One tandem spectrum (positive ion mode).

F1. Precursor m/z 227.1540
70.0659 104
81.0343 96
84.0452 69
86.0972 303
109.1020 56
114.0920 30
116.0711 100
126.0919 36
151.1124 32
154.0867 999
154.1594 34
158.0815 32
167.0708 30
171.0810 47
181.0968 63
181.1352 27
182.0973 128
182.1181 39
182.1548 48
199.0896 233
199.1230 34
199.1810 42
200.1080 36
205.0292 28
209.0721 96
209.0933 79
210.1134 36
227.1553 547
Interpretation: Ion formula probably C15H19N2+. This ion alone may not settle the call. RT 551 s.

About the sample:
Source given for the study: cereal vinegar sediment (food)
Mass spectrometer: Q Exactive HF-X
Material: cereal vinegar sediment
Extract: 80% methanol
Method: positive mode, HSS T3, Q Exactive HF-X
Study: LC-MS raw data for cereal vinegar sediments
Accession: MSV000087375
